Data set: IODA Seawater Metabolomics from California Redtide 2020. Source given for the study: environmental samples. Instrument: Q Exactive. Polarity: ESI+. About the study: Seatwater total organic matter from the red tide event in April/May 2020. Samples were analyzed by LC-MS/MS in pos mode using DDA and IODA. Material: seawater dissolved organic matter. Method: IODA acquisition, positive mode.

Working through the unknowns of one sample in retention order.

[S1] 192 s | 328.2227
strong (>30%): 86.097 [C5H12N+] 89.060 116.071 [C5H10NO2+] 133.086 185.165 [C10H21N2O+]
medium (5-30%): 84.081 [C5H10N+] 90.064 99.044 [C5H7O2+] 110.072 [C5H8N3+] 129.102 [C6H13N2O+] 134.089 170.092 [C7H12N3O2+] 178.116 213.160 [C11H21N2O2+] 215.139 [C10H19N2O3+]
weak (<5%): 84.045 [C4H6NO+] 177.112 279.168
[M+H]+ of C16H29N3O4; a weak lead is Ile-Val-Pro, CCC(C)C(N)C(=O)NC(C(=O)N1CCCC1C(=O)O)C(C)C or something close to it. Likely class: Carboxylic acids and derivatives. Confidence 0.51.
Structure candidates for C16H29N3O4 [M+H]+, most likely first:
  Leu-Val-Pro, CC(C)CC(N)C(=O)NC(C(=O)N1CCCC1C(=O)O)C(C)C: 0.06
  Val-Leu-Pro, CC(C)CC(NC(=O)C(N)C(C)C)C(=O)N1CCCC1C(=O)O: 0.04
  Val-Ile-Pro, CCC(C)C(NC(=O)C(N)C(C)C)C(=O)N1CCCC1C(=O)O: 0.03
  Ile-Val-Pro, CCC(C)C(N)C(=O)NC(C(=O)N1CCCC1C(=O)O)C(C)C: 0.03
  not listed: 0.84

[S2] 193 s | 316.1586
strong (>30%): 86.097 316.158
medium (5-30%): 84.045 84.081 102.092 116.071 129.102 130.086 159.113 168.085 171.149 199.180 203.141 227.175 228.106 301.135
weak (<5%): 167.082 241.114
Low-mass fragments fit 159.113 C7H15N2O2+, 130.086 C6H12NO2+, 129.102 C6H13N2O+, 116.071 C5H10NO2+, 102.092 C5H12NO+.

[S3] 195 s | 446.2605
strong (>30%): 86.097 [C5H12N+] 143.118 [C7H15N2O+] 212.103 [C9H14N3O3+]
medium (5-30%): 84.081 [C5H10N+] 104.071 [C4H10NO2+] 129.102 [C6H13N2O+] 145.097 147.076 [C5H11N2O3+] 155.081 [C7H11N2O2+] 171.113 [C8H15N2O2+] 173.092 [C7H13N2O3+] 173.128 [C8H17N2O2+] 201.123 [C9H17N2O3+] 228.134 [C10H18N3O3+] 230.113 [C9H16N3O4+] 297.192 315.202 [C14H27N4O4+] 343.198 [C15H27N4O5+]
Best ion formula, uncertain: C19H36N5O7+. The call may need more than this one scan. Confidence 0.64.

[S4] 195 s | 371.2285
strong (>30%): 84.081 [C5H10N+] 86.097 [C5H12N+] 89.060 129.102 [C6H13N2O+] 130.086 [C6H12NO2+] 133.086 141.102 [C7H13N2O+] 169.097 [C8H13N2O2+] 201.123 [C9H17N2O3+]
medium (5-30%): 84.045 [C4H6NO+] 116.071 [C5H10NO2+] 127.087 [C6H11N2O+] 131.118 [C6H15N2O+] 171.149 [C9H19N2O+] 187.108 [C8H15N2O3+] 229.155 [C11H21N2O3+] 258.145 [C11H20N3O4+] 371.228 [C17H31N4O5+ (precursor)]
Best ion formula, uncertain: C17H31N4O5+. Confidence 0.59.

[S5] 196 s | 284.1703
strong (>30%): 117.055 [C5H9O3+]
medium (5-30%): 89.060 [C4H9O2+] 133.086 161.081 267.144 [C11H23O7+ (NH3 lost)]
weak (<5%): 86.097 87.045 103.039 207.123
Tentatively COC(=O)COCCOCCOCCOCCO (C11H22O7, [M+NH4]+). Likely class: Carboxylic acids and derivatives. Confidence 0.69.
Structure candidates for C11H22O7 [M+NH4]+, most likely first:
  COC(=O)COCCOCCOCCOCCO: 0.69
  not listed: 0.31

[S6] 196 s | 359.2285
strong (>30%): 86.097 [C5H12N+]
medium (5-30%): 84.045 [C4H6NO+] 84.081 [C5H10N+] 103.039 [C4H7O3+] 104.071 [C4H10NO2+] 129.102 [C6H13N2O+] 131.118 [C6H15N2O+] 132.102 [C6H14NO2+] 157.097 [C7H13N2O2+] 157.134 [C8H17N2O+] 175.108 [C7H15N2O3+] 182.129 [C9H16N3O+] 183.113 [C9H15N2O2+] 185.128 [C9H17N2O2+] 203.139 [C9H19N2O3+] 228.134 [C10H18N3O3+] 242.150 [C11H20N3O3+] 256.165 [C12H22N3O3+]
C16H31N4O5+; most likely C16H30N4O5 as [M+H]+. No structure assigned. Confidence 0.87.

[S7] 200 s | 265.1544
strong (>30%): 86.097 [C5H12N+] 120.081 [C8H10N+] 166.070 166.086 [C9H12NO2+ (C5H9NO lost)] 265.155 [C14H21N2O3+ (precursor)]
medium (5-30%): 84.045 [C4H6NO+] 84.081 [C5H10N+] 106.049 [C3H8NO3+] 115.087 [C5H11N2O+] 129.102 [C6H13N2O+] 130.086 [C6H12NO2+] 144.102 [C7H14NO2+] 146.060 [C9H8NO+] 149.043 219.150 [C13H19N2O+ (CH2O2 lost)] 233.129 [C13H17N2O2+ (CH4O lost)] 247.144 [C14H19N2O2+ (H2O lost)] 248.129 [C14H18NO3+ (NH3 lost)]
C14H21N2O3+; most likely C14H20N2O3 as [M+H]+. No structure assigned. Likely class: Carboxylic acids and derivatives. Confidence 0.83.

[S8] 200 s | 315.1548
strong (>30%): 315.155 [C14H23N2O6+ (precursor)]
medium (5-30%): 84.081 [C5H10N+] 86.097 [C5H12N+] 129.102 [C6H13N2O+] 130.086 [C6H12NO2+] 167.082 [C8H11N2O2+] 201.123 [C9H17N2O3+] 202.127 227.102 [C10H15N2O4+ (C4H8O2 lost)] 240.110 [C11H16N2O4+•] 300.131 [C13H20N2O6+•]
weak (<5%): 84.045 [C4H6NO+] 131.090 152.058 [C7H8N2O2+•] 184.153 212.078 221.092 [C11H13N2O3+ (C3H10O3 lost)] 239.103 [C11H15N2O4+ (C3H8O2 lost)]
Best ion formula, uncertain: C14H23N2O6+. Confidence 0.58.

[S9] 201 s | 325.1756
strong (>30%): 251.139 [C13H19N2O3+ (C3H6O2 lost)] 325.176 [C16H25N2O5+ (precursor)]
medium (5-30%): 86.097 [C5H12N+] 266.162 [C14H22N2O3+•] 310.152 [C15H22N2O5+•]
weak (<5%): 84.045 [C4H6NO+] 84.081 [C5H10N+] 120.081 [C8H10N+] 124.076 [C7H10NO+] 129.102 [C6H13N2O+] 136.076 [C8H10NO+] 140.071 [C7H10NO2+] 171.089 212.092 [C10H14NO4+] 235.144 [C13H19N2O2+ (C3H6O3 lost)] 275.139 [C15H19N2O3+ (CH6O2 lost)] 295.129 [C14H19N2O5+ (C2H6 lost)] 307.127
C16H25N2O5+; most likely C16H24N2O5 as [M+H]+. No structure assigned. A better scan would help confirm this. Confidence 0.78.
Structure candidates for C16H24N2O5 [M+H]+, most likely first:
  COC1=C(NC2=CCCCC2)CC(O)(CO)CC1=NCC(=O)O (in silico): 0.11
  not listed: 0.89

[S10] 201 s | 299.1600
strong (>30%): 299.160 [C14H23N2O5+ (precursor)]
medium (5-30%): 86.097 [C5H12N+] 149.071 [C8H9N2O+] 163.087 [C9H11N2O+] 208.084 [C10H12N2O3+•] 223.108 [C11H15N2O3+ (C3H8O2 lost)] 224.115 [C11H16N2O3+•] 284.137 [C13H20N2O5+•]
weak (<5%): 84.045 [C4H6NO+] 84.081 [C5H10N+] 110.072 120.081 [C8H10N+] 129.102 [C6H13N2O+] 154.086 [C8H12NO2+] 170.093 209.092 [C10H13N2O3+ (C4H10O2 lost)] 225.123 [C11H17N2O3+ (C3H6O2 lost)] 252.110 [C12H16N2O4+•]
Best ion formula, uncertain: C14H23N2O5+. The call may need more than this one scan. Confidence 0.67.

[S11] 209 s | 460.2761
strong (>30%): 86.097 [C5H12N+]
medium (5-30%): 84.045 [C4H6NO+] 84.081 [C5H10N+] 101.071 [C4H9N2O+] 116.071 [C5H10NO2+] 129.102 [C6H13N2O+] 143.118 [C7H15N2O+] 144.066 [C6H10NO3+] 159.113 [C7H15N2O2+] 161.092 [C6H13N2O3+] 171.113 [C8H15N2O2+] 173.128 [C8H17N2O2+] 187.108 [C8H15N2O3+] 201.123 [C9H17N2O3+] 215.139 [C10H19N2O3+] 228.134 [C10H18N3O3+] 242.150 [C11H20N3O3+] 260.160 [C11H22N3O4+]
C20H38N5O7+; most likely C20H37N5O7 as [M+H]+. No structure assigned. A better scan would help confirm this. Confidence 0.80.

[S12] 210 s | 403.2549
strong (>30%): 86.097 [C5H12N+]
medium (5-30%): 84.045 [C4H6NO+] 84.081 [C5H10N+] 102.055 [C4H8NO2+] 103.039 [C4H7O3+] 116.071 [C5H10NO2+] 120.066 [C4H10NO3+] 129.102 [C6H13N2O+] 141.102 [C7H13N2O+] 143.118 [C7H15N2O+] 157.134 [C8H17N2O+] 171.113 [C8H15N2O2+] 173.128 [C8H17N2O2+] 185.129 [C9H17N2O2+] 201.123 [C9H17N2O3+] 203.139 [C9H19N2O3+] 215.139 [C10H19N2O3+] 233.150 [C10H21N2O4+]
Best ion formula, uncertain: C18H35N4O6+. Confidence 0.60.

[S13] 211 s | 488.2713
strong (>30%): 86.097 [C5H12N+] 116.071 [C5H10NO2+]
medium (5-30%): 84.045 [C4H6NO+] 84.081 [C5H10N+] 129.102 [C6H13N2O+] 143.118 [C7H15N2O+] 144.066 [C6H10NO3+] 157.134 [C8H17N2O+] 161.092 [C6H13N2O3+] 171.113 [C8H15N2O2+] 187.108 [C8H15N2O3+] 197.129 [C10H17N2O2+] 215.103 [C9H15N2O4+] 215.139 [C10H19N2O3+] 229.118 [C10H17N2O4+] 242.150 [C11H20N3O3+] 286.140 [C12H20N3O5+] 299.160 [C14H23N2O5+]
C21H38N5O8+; most likely C21H37N5O8 as [M+H]+. No structure assigned. A better scan would help confirm this. Confidence 0.76.

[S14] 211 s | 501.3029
strong (>30%): 86.097 [C5H12N+] 144.066 [C6H10NO3+] 161.092 [C6H13N2O3+] 228.134 [C10H18N3O3+] 274.176 [C12H24N3O4+]
medium (5-30%): 84.045 [C4H6NO+] 84.081 [C5H10N+] 101.071 [C4H9N2O+] 117.102 [C5H13N2O+] 129.102 [C6H13N2O+] 157.134 [C8H17N2O+] 185.129 [C9H17N2O2+] 197.129 [C10H17N2O2+] 200.139 [C9H18N3O2+] 211.108 [C10H15N2O3+] 242.150 [C11H20N3O3+] 260.160 [C11H22N3O4+] 341.218 [C16H29N4O4+]
C22H41N6O7+; most likely C22H40N6O7 as [M+H]+. No structure assigned. Confidence 0.72.

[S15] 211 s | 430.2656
strong (>30%): 86.097 [C5H12N+] 129.102 [C6H13N2O+] 161.092 [C6H13N2O3+]
medium (5-30%): 84.045 [C4H6NO+] 84.081 [C5H10N+] 87.045 [C4H7O2+] 103.039 [C4H7O3+] 116.071 [C5H10NO2+] 143.082 [C6H11N2O2+] 143.118 [C7H15N2O+] 144.066 [C6H10NO3+] 147.076 [C5H11N2O3+] 157.134 [C8H17N2O+] 171.113 [C8H15N2O2+] 185.129 [C9H17N2O2+] 187.096 [C9H15O4+] 214.119 [C9H16N3O3+] 228.134 [C10H18N3O3+]
Best ion formula, uncertain: C19H36N5O6+. Confidence 0.72.
